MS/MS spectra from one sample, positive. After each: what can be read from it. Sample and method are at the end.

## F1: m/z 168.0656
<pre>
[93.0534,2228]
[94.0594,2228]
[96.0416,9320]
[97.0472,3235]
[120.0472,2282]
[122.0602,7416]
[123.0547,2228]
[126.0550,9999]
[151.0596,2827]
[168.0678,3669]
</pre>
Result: Tentative composition C8H10NO3+. Much of the strong signal is not assigned to this ion. Observed at 721 s.

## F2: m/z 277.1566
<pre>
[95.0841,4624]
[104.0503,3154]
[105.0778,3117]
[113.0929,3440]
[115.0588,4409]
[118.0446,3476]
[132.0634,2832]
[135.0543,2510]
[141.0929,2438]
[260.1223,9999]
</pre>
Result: Small ions: 132.0634 C5H10NO3+. Observed at 685 s.

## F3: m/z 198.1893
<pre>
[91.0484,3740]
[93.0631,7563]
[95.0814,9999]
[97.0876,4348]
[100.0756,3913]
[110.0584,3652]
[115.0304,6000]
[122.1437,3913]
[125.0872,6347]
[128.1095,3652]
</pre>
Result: Unknown. Observed at 664 s.

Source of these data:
Organism or sample type: Bacteria (unidentified marine isolate)
MS platform: micrOTOF-Q II
Preparation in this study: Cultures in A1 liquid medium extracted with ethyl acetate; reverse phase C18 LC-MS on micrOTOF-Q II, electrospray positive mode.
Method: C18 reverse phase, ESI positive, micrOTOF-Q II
Insecticidal activity class: B
Extract: ethyl acetate
Material: bacterial culture extract
Medium: A1 liquid medium
Data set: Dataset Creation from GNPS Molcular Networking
